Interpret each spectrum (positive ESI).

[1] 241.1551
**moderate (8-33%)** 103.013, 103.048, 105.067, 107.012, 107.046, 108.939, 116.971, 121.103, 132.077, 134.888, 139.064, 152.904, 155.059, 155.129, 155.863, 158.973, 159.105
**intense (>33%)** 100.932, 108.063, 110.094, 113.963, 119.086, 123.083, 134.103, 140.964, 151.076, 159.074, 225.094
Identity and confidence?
Tentative composition C12H21N2O3+. This scan alone may not settle the call. Some main peaks are unassigned, so the spectrum may be mixed. Retention time: 8.3 min.

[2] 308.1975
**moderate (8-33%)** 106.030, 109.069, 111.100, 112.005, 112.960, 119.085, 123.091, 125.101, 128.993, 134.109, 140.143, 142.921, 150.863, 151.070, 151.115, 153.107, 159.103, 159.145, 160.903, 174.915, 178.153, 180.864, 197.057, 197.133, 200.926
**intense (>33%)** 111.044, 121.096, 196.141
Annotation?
Small ions: 140.143 C9H18N+, 119.085 C9H11+. Formula: undetermined. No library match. Retention time: 8.4 min.

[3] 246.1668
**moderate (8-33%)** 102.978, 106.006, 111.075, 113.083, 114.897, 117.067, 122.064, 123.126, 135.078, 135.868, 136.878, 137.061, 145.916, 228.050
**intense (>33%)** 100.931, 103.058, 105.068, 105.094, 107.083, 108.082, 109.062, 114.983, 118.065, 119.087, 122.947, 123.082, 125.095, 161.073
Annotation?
Formula: undetermined. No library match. Retention time: 8.5 min.

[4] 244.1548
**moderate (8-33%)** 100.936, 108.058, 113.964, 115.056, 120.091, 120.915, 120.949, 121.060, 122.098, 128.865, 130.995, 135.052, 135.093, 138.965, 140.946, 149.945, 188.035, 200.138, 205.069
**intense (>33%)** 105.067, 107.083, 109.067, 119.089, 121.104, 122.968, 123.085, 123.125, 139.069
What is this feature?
Tentative composition C12H22NO4+. This scan alone may not settle the call. Some main peaks are unassigned, so the spectrum may be mixed. Retention time: 8.5 min.

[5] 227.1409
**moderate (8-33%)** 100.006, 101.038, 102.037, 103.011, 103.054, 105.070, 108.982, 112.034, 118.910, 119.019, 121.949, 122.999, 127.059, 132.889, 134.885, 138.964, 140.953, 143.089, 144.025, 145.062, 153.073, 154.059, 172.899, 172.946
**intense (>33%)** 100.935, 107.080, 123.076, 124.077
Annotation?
Small ions: 105.070 C8H9+, 103.054 C8H7+. Formula: undetermined. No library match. Retention time: 8.6 min.

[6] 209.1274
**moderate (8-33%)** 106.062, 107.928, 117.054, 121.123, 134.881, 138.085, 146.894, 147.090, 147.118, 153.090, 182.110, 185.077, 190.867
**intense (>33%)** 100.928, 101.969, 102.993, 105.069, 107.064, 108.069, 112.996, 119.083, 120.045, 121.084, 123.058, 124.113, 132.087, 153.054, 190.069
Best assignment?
Possibly a dimer of the ion at 105.069. Formula: undetermined. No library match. Retention time: 8.7 min.

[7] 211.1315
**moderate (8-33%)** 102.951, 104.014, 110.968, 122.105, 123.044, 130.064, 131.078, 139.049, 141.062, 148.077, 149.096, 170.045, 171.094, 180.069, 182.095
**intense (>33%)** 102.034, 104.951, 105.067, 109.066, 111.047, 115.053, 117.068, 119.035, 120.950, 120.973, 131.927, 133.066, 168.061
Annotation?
Small ions: 149.096 C10H13O+, 123.044 C7H7O2+. Formula: undetermined. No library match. Retention time: 8.7 min.

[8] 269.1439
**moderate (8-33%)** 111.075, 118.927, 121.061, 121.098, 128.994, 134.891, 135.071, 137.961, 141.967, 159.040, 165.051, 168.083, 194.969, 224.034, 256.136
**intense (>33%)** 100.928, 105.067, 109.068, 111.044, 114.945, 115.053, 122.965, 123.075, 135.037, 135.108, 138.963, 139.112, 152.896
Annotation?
Formula: undetermined. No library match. Retention time: 8.7 min.

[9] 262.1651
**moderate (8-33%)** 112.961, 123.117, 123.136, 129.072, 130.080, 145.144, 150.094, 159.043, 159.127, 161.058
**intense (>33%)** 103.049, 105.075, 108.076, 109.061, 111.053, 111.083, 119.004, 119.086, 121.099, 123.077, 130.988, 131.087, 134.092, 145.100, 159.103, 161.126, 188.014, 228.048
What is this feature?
Small ions: 123.117 C9H15+. Formula: undetermined. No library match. Retention time: 8.7 min.

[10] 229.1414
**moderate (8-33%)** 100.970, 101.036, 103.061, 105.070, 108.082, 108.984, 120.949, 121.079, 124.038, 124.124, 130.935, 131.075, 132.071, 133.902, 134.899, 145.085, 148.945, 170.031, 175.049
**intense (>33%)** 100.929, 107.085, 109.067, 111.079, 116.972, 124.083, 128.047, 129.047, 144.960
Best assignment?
Tentative composition C10H22NaO4+. Another ion of the same compound would help confirm this. Some main peaks are unassigned, so the spectrum may be mixed. Retention time: 8.7 min.

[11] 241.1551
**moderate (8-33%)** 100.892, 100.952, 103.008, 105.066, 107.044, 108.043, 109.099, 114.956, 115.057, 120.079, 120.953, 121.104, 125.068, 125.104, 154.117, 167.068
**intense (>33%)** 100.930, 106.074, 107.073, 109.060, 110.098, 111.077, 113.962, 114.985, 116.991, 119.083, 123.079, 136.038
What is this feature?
Tentative composition C12H21N2O3+. This scan alone may not settle the call. Some main peaks are unassigned, so the spectrum may be mixed. Retention time: 8.8 min.

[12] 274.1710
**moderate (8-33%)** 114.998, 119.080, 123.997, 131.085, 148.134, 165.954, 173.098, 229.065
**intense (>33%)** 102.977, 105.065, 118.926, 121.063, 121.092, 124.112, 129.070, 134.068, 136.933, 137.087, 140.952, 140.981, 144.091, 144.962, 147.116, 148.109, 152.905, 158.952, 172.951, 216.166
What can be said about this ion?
Formula: undetermined. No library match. Retention time: 8.9 min.

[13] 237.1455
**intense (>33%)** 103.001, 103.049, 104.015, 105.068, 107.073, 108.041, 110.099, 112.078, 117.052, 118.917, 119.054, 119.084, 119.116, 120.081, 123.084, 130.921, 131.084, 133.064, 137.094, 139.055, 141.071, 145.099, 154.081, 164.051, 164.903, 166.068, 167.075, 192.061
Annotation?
Formula: undetermined. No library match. Retention time: 8.9 min.

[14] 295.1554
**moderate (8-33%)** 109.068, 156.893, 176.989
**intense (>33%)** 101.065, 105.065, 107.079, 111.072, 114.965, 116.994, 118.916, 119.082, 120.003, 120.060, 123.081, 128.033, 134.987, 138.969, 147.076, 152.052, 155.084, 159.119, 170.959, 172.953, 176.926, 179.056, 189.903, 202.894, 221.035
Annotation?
Small ions: 119.082 C4H11N2O2+. Formula: undetermined. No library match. Retention time: 8.9 min.

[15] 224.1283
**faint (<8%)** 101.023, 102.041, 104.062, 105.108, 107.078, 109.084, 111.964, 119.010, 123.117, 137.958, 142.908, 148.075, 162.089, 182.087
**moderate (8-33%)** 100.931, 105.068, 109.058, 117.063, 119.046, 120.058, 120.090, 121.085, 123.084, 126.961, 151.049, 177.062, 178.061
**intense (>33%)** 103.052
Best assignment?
Tentative composition C12H18NO3+. Some main peaks are unassigned, so the spectrum may be mixed. Retention time: 9.0 min.

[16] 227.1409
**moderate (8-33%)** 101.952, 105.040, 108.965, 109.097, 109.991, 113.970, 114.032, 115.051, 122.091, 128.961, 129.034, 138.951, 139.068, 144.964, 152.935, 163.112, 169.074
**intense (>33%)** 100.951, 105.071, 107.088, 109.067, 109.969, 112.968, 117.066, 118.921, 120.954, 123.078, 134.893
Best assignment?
Small ions: 163.112 C11H15O+. Formula: undetermined. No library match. Retention time: 9.0 min.

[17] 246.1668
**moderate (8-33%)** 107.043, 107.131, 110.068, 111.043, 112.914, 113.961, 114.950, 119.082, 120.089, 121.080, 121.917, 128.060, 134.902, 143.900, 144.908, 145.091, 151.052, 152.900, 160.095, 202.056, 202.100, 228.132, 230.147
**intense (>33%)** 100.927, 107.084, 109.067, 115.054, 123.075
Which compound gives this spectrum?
Formula: undetermined. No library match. Retention time: 9.1 min.

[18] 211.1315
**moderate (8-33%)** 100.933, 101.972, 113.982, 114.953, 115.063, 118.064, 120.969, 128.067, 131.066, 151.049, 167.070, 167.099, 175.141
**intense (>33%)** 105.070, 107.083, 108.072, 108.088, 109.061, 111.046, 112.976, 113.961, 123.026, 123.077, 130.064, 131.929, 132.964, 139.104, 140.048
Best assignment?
Small ions: 167.070 C9H11O3+, 105.070 C8H9+. Formula: undetermined. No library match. Retention time: 9.1 min.

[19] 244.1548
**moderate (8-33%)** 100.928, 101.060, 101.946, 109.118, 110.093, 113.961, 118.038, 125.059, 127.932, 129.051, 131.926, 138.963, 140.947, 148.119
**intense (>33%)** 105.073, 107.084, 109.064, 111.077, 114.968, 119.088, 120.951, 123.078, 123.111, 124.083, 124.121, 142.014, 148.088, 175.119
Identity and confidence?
Tentative composition C12H22NO4+. Another ion of the same compound would help confirm this. Some main peaks are unassigned, so the spectrum may be mixed. Retention time: 9.2 min.

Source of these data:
Listed for the study as a whole: rat, mouse
MS platform: 6530 QTOF/MS
Preparation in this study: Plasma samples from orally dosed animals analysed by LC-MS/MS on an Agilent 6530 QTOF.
Sample metadata: time: 4 h; material: plasma
Data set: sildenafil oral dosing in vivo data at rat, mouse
Keywords: sildenafil, in vivo, oral dosing, rat, mouse
